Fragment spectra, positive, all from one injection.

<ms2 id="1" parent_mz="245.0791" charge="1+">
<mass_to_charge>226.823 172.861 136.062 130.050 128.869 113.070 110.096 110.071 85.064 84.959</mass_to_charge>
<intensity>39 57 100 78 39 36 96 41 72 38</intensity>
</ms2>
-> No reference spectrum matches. No formula scored well. Small ions: 130.050 C5H8NO3+, 110.096 C7H12N+. Retention time: 287 s.

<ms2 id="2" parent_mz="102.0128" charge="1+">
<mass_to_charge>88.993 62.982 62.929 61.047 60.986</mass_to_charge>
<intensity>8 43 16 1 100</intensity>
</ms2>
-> Reads as inorganic or metal-containing ion. This scan alone may not settle the call. (p = 0.78). Retention time: 257 s.

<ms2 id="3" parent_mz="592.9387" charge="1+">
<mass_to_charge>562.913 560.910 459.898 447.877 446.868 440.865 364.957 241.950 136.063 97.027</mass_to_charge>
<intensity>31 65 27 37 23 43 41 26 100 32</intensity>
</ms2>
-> Reads as inorganic or metal-containing ion. (p = 0.65). Retention time: 257 s.

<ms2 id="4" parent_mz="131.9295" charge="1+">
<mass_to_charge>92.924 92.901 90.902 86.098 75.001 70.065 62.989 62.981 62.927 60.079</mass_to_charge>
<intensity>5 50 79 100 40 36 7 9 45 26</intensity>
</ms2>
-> Reads as inorganic or metal-containing ion. This scan alone may not settle the call. (p = 0.74). Retention time: 273 s.

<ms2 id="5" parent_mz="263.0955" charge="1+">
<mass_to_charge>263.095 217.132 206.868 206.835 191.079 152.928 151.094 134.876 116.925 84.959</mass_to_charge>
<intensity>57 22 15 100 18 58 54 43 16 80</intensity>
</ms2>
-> Ion formula C12H15N4OS+; adduct and structure open. This scan alone may not settle the call. Much of the strong signal is not assigned to this ion. Retention time: 260 s.

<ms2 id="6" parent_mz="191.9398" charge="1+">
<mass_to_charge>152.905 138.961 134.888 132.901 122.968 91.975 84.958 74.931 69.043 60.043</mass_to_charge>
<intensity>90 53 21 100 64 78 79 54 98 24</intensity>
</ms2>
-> Reads as inorganic or metal-containing ion. (p = 0.65). Retention time: 246 s.

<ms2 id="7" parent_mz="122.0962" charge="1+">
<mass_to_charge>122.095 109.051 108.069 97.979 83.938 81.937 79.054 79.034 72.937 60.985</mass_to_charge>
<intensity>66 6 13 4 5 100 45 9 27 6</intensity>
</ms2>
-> Ion formula C8H12N+; adduct and structure open. Much of the strong signal is not assigned to this ion. Retention time: 265 s.

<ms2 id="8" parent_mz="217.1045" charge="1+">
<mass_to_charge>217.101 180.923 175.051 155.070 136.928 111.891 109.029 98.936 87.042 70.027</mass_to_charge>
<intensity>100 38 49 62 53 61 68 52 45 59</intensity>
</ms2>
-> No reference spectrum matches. No formula scored well. Retention time: 262 s.

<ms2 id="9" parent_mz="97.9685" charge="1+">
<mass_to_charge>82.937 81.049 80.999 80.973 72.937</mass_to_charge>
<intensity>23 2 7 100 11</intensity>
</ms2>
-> Reads as inorganic or metal-containing ion. (p = 0.65). Retention time: 276 s.

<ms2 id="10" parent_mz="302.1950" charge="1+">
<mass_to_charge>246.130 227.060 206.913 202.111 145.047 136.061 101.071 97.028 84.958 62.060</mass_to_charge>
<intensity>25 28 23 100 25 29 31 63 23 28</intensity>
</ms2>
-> Best ion formula, uncertain: C15H28NO5+. This scan alone may not settle the call. Much of the strong signal is not assigned to this ion. Retention time: 263 s.

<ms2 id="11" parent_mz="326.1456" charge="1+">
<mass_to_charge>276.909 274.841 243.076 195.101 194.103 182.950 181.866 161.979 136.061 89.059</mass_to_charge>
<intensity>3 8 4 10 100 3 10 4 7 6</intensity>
<assignment>"" "" "" "" "C8H12N5O+" "" "" "" "" "C4H9O2+"</assignment>
</ms2>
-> Likely formula C13H19N5O5 ([M+H]+, ion C13H20N5O5+). Class: Purine nucleosides. (p = 0.81). Retention time: 276 s.
Chance of each structure for C13H19N5O5 [M+H]+: OCCCNc1ncnc2c1ncn2C1OC(CO)C(O)C1O: 0.11 | CC(CO)Nc1ncnc2c1ncn2C1OC(CO)C(O)C1O: 0.11 | CC(O)CNc1ncnc2c1ncn2C1OC(CO)C(O)C1O: 0.04 | something else: 0.74

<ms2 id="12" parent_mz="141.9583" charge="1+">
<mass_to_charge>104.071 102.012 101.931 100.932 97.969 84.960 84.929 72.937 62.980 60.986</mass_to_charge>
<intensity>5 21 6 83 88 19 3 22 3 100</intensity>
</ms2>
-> Reads as inorganic or metal-containing ion. (p = 0.80). Retention time: 249 s.

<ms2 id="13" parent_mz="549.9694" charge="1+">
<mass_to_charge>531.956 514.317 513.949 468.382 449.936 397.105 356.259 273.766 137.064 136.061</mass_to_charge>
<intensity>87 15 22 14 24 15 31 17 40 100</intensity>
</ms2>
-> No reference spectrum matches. Formula candidates: C21H11BrF2N3O8+ (score 0.22, explains 51%); C18H11Cl2FN3O12+ (score 0.15, explains 51%); C18H11FKN3O12P+ (score 0.09, explains 51%). Neutral losses: 2 H2O to 513.949. Retention time: 254 s.

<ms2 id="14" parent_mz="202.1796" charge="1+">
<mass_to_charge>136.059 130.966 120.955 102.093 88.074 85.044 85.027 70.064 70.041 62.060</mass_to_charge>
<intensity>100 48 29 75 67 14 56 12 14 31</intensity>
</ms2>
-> Likely formula C11H23NO2 ([M+H]+, ion C11H24NO2+). Much of the strong signal is not assigned to this ion. Retention time: 290 s.

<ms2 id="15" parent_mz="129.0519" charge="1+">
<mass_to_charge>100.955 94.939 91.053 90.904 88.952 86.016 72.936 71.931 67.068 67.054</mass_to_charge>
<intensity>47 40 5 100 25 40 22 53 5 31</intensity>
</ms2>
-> Reads as inorganic or metal-containing ion. This scan alone may not settle the call. (p = 0.76). Retention time: 263 s.

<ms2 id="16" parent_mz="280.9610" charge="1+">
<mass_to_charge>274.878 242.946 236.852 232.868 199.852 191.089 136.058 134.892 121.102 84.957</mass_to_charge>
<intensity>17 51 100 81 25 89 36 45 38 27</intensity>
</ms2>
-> Reads as inorganic or metal-containing ion. (p = 0.65). Retention time: 252 s.

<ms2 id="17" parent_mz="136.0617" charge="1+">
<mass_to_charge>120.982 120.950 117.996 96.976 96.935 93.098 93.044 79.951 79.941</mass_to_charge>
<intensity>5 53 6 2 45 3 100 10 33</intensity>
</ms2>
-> Best ion formula, uncertain: C5H6N5+. Much of the strong signal is not assigned to this ion. Retention time: 287 s.

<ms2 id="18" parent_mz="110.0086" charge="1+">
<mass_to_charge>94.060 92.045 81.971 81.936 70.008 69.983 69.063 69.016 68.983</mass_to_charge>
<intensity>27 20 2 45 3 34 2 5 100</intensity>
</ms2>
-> Reads as inorganic or metal-containing ion. (p = 0.80). Retention time: 290 s.

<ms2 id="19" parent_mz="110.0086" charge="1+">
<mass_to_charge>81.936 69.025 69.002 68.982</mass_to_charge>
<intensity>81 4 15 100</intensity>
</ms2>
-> Reads as inorganic or metal-containing ion. (p = 0.65). Retention time: 260 s.

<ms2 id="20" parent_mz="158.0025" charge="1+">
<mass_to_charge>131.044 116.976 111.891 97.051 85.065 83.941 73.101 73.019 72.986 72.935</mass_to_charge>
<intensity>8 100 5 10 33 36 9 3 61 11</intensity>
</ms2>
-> Reads as inorganic or metal-containing ion. This scan alone may not settle the call. (p = 0.78). Retention time: 271 s.

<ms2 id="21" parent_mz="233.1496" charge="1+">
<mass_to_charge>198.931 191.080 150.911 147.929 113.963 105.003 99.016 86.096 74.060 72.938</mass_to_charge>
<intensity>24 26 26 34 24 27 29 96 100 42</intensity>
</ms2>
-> Likely formula C10H20N2O4 ([M+H]+, ion C10H21N2O4+). Much of the strong signal is not assigned to this ion. Retention time: 252 s.

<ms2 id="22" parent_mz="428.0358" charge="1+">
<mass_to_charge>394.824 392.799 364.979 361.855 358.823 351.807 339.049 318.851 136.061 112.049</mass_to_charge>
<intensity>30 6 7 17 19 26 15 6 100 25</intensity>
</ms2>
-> Tentatively Adenosine 3',5'-diphosphate, Nc1ncnc2c1ncn2C1OC(COP(=O)(O)O)C(OP(=O)(O)O)C1O or a related isomer (C10H15N5O10P2, [M+H]+). Retention time: 249 s.

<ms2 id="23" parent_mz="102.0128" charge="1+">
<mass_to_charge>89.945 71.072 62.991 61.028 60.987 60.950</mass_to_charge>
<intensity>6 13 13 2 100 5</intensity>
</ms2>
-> Reads as inorganic or metal-containing ion. This scan alone may not settle the call. (p = 0.78). Retention time: 287 s.

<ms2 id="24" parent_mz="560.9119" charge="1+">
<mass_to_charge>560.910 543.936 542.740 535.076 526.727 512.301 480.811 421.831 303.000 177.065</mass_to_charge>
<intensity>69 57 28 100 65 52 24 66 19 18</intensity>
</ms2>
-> Reads as inorganic or metal-containing ion. (p = 0.65). Retention time: 260 s.

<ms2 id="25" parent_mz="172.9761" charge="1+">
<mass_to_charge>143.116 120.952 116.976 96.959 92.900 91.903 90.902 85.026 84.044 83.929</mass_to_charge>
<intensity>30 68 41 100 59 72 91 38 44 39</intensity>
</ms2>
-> Reads as inorganic or metal-containing ion. (p = 0.65). Retention time: 281 s.

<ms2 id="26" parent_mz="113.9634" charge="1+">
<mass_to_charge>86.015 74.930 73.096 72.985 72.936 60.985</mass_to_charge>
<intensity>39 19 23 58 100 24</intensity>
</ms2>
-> Reads as inorganic or metal-containing ion. (p = 0.80). Retention time: 273 s.

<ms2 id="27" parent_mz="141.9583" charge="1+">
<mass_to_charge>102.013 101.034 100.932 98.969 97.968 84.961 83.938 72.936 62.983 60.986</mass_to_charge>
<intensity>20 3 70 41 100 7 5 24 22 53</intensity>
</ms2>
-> Reads as inorganic or metal-containing ion. (p = 0.80). Retention time: 279 s.

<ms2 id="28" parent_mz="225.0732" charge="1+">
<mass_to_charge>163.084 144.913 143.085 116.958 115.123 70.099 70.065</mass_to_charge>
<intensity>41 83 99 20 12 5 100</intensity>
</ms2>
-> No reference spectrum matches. No formula scored well. Small ions: 70.065 C4H8N+. Retention time: 276 s.

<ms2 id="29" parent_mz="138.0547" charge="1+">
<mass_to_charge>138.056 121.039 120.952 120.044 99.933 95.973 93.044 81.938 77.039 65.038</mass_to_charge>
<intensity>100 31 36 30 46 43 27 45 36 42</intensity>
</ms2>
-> Ion formula C7H8NO2+; adduct and structure open. Much of the strong signal is not assigned to this ion. Retention time: 276 s.

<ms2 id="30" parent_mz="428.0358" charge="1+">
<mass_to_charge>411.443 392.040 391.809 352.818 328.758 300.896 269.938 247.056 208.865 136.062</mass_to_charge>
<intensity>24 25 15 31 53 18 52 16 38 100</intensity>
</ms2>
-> Tentatively Adenosine 3',5'-diphosphate, Nc1ncnc2c1ncn2C1OC(COP(=O)(O)O)C(OP(=O)(O)O)C1O or a related isomer (C10H15N5O10P2, [M+H]+). Much of the strong signal is not assigned to this ion. Retention time: 282 s.

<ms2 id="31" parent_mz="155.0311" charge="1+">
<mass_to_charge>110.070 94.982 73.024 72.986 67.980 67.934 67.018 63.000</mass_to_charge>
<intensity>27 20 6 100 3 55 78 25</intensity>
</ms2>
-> Reads as inorganic or metal-containing ion. This scan alone may not settle the call. (p = 0.77). Retention time: 289 s.

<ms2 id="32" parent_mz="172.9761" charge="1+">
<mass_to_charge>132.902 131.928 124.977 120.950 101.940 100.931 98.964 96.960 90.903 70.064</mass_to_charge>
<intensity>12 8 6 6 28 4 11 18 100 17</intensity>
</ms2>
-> Reads as inorganic or metal-containing ion. (p = 0.80). Retention time: 251 s.

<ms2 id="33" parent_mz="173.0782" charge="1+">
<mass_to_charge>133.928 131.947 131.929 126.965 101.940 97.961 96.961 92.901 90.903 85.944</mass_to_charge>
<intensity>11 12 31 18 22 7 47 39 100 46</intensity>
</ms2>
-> Reads as inorganic or metal-containing ion. (p = 0.80). Retention time: 265 s.

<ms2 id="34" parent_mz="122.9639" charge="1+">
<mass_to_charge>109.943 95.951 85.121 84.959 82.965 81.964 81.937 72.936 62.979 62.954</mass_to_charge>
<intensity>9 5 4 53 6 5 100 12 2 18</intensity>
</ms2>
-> Reads as inorganic or metal-containing ion. (p = 0.80). Retention time: 262 s.

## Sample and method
Organism or sample type: Homo sapiens
MS platform: 6540 Q-TOF LC/MS
Study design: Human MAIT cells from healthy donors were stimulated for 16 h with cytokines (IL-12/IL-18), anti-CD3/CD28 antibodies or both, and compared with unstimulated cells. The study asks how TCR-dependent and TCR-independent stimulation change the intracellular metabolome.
Treatment: IL-12/IL-18 cytokines
Time: 16 h
Material: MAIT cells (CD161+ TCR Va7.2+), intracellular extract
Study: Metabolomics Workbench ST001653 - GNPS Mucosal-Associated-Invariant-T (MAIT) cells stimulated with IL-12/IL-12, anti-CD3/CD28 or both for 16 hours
